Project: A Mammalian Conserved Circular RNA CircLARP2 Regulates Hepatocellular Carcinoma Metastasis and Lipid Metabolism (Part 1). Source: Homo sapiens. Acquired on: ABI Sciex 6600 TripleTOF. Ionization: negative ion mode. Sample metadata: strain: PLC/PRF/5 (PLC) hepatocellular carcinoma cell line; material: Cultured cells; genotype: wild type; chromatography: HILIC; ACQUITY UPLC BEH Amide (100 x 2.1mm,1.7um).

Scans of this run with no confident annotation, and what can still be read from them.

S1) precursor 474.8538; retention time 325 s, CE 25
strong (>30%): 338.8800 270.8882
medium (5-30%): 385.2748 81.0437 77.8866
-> Reads as inorganic or metal-containing ion. Estimated probability 0.65.

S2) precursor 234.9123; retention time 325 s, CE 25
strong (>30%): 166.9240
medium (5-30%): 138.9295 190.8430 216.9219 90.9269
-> Reads as inorganic or metal-containing ion. Estimated probability 0.80.

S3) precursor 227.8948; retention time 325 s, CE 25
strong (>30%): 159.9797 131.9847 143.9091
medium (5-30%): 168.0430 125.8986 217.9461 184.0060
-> Reads as inorganic or metal-containing ion. Estimated probability 0.80. The spectrum may be mixed.

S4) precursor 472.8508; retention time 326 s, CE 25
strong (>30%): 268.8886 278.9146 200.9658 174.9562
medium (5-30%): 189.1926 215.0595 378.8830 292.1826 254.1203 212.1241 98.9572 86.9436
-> Reads as inorganic or metal-containing ion. Estimated probability 0.65.

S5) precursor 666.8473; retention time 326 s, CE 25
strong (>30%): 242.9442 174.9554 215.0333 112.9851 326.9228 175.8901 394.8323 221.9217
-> Reads as inorganic or metal-containing ion. Estimated probability 0.65.

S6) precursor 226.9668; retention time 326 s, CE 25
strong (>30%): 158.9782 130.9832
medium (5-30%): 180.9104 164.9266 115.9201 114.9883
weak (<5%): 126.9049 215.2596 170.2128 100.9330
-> Reads as inorganic or metal-containing ion. Estimated probability 0.80.

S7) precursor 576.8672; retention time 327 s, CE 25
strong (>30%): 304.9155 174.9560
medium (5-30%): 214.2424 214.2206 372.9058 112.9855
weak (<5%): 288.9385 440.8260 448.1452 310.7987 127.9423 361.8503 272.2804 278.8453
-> Reads as inorganic or metal-containing ion. Estimated probability 0.80.

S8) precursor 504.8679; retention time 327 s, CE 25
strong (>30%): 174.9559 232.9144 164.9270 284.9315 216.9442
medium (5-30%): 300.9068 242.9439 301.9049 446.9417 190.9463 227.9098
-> Reads as inorganic or metal-containing ion. Estimated probability 0.80.

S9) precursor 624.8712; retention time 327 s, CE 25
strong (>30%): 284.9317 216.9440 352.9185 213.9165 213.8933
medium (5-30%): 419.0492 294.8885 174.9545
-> Reads as inorganic or metal-containing ion. Estimated probability 0.80.

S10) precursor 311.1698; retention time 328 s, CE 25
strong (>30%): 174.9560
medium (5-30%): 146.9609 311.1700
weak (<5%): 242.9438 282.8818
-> Tentative composition C17H27O3S-. The call may need more than this one scan. Much of the strong signal is not assigned to this ion. The spectrum may be mixed.

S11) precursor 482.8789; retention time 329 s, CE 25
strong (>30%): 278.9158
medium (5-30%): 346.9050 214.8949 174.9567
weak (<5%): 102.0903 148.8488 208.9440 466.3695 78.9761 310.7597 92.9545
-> Reads as inorganic or metal-containing ion. Estimated probability 0.80.

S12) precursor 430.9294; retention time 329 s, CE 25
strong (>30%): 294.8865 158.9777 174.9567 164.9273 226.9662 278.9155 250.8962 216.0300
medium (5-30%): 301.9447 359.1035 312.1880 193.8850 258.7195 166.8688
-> Reads as inorganic or metal-containing ion. Estimated probability 0.80.

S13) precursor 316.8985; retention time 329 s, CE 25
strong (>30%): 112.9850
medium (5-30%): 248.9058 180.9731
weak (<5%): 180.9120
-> Reads as inorganic or metal-containing ion. Estimated probability 0.80. The spectrum may be mixed.

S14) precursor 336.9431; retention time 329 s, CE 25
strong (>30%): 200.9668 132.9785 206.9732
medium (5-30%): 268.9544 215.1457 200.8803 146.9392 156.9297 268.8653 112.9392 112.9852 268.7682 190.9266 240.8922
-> Reads as inorganic or metal-containing ion. Estimated probability 0.80.

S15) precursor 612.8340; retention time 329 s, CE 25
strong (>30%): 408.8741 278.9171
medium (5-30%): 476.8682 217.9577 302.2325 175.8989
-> Reads as inorganic or metal-containing ion. Estimated probability 0.80.

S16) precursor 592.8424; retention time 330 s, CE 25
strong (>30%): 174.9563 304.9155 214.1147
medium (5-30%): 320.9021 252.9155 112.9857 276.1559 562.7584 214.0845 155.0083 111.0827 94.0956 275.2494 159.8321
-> Reads as inorganic or metal-containing ion. A better scan would help confirm this. Estimated probability 0.78.

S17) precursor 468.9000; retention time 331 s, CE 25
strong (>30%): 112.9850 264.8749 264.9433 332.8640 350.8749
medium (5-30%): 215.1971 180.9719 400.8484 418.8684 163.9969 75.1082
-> Reads as inorganic or metal-containing ion. Estimated probability 0.80.

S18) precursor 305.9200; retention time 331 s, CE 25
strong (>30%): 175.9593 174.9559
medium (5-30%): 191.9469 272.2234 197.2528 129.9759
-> Reads as inorganic or metal-containing ion. Estimated probability 0.80.

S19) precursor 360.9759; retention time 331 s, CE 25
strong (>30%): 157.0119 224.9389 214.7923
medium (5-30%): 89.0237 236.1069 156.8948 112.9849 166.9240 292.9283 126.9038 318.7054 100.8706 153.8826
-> Reads as inorganic or metal-containing ion. Estimated probability 0.65. The spectrum may be mixed.

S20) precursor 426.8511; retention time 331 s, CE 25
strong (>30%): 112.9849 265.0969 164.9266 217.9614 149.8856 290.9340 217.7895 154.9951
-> Reads as inorganic or metal-containing ion. Estimated probability 0.65.

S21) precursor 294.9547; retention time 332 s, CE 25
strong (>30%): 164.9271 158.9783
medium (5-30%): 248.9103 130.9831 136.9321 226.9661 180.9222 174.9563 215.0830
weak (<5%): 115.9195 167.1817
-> Reads as inorganic or metal-containing ion. Estimated probability 0.80.

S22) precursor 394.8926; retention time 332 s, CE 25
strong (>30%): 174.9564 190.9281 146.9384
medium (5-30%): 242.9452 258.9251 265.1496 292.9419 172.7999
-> Reads as inorganic or metal-containing ion. Estimated probability 0.80.

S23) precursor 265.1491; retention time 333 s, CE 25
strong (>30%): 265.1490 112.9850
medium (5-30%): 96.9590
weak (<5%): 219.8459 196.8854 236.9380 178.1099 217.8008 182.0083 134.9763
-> Reads as inorganic or metal-containing ion. Estimated probability 0.80.

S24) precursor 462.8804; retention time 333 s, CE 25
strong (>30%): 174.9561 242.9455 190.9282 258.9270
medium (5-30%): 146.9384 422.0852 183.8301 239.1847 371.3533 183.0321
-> Reads as inorganic or metal-containing ion. Estimated probability 0.80.

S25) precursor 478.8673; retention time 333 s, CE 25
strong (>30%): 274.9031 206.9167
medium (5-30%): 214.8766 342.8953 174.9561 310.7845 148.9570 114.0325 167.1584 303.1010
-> Reads as inorganic or metal-containing ion. Estimated probability 0.80.

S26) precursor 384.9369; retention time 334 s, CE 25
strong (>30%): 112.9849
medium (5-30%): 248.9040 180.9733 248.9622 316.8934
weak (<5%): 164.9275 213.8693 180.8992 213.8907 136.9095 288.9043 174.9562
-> Reads as inorganic or metal-containing ion. Estimated probability 0.80.

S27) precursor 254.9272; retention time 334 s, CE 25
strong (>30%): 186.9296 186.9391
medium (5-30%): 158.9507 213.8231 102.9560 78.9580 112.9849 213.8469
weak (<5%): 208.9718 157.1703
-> Reads as inorganic or metal-containing ion. Estimated probability 0.80. The spectrum may be mixed.

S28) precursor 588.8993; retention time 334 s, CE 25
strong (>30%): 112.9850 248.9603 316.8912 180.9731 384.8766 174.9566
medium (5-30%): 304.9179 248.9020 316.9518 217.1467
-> Reads as inorganic or metal-containing ion. Estimated probability 0.80.

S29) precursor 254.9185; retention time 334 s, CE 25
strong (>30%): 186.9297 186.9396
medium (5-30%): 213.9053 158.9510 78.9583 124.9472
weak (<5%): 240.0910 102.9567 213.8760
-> Reads as inorganic or metal-containing ion. Estimated probability 0.80. The spectrum may be mixed.
